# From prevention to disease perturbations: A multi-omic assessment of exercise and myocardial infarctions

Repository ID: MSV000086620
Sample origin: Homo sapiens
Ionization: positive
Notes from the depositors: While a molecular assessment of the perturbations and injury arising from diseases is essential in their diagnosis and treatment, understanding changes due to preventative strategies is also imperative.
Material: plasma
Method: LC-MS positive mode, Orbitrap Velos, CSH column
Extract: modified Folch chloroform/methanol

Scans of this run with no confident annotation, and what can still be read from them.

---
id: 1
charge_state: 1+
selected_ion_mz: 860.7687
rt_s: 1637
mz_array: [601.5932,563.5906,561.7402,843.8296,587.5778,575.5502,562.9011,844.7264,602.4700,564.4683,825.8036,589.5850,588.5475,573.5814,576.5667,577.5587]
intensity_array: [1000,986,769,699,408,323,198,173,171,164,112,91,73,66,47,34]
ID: Best ion formula, uncertain: C54H102NO6+.

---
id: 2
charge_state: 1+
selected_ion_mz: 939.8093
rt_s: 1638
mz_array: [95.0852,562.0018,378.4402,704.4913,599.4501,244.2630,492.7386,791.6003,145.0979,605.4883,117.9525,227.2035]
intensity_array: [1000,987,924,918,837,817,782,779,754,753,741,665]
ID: Best ion formula, uncertain: C59H107N2O6+. This ion alone may not settle the call.

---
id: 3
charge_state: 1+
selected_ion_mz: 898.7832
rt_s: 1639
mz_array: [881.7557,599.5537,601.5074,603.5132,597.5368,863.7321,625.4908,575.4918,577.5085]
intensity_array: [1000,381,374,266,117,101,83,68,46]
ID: Best ion formula, uncertain: C57H104NO6+.
Peak assignments: 881.7557 C57H101O6+ loss of NH3; 601.5074 C38H67NO4+•

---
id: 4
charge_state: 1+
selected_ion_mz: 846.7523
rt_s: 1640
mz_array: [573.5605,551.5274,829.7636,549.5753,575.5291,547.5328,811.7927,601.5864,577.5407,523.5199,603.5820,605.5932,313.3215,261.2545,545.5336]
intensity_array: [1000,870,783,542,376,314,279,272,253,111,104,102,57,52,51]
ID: The ion is C53H100NO6+. Class: Glycerolipids. This scan alone may not settle the call.
Peak assignments: 575.5291 C37H69NO3+•; 573.5605 C39H73O2+

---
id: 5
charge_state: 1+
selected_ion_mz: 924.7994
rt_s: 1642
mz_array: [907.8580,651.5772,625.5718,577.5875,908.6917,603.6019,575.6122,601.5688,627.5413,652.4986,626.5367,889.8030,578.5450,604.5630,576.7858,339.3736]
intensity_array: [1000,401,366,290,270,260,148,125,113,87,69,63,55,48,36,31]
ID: The ion is C59H106NO6+.

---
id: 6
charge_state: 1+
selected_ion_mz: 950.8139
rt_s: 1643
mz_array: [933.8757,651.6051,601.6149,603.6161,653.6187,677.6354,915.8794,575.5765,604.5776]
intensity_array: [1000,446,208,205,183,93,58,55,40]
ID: Best ion formula, uncertain: C61H108NO6+. This scan alone may not settle the call.

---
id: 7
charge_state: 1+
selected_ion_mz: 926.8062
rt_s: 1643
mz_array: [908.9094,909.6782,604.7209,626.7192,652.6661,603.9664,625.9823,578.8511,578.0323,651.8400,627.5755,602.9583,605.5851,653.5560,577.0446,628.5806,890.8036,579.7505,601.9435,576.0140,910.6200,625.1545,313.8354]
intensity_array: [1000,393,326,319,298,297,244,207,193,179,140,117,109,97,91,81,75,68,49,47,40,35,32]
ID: The ion is C59H106NO6+. The selected precursor is its M+2 isotope peak.

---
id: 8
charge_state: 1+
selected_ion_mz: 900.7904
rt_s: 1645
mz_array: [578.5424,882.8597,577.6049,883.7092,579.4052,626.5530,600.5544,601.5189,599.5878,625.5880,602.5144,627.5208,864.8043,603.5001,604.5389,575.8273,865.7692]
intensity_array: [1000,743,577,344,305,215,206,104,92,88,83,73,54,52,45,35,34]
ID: Best ion formula, uncertain: C57H104NO6+. The selected precursor is its M+2 isotope peak.
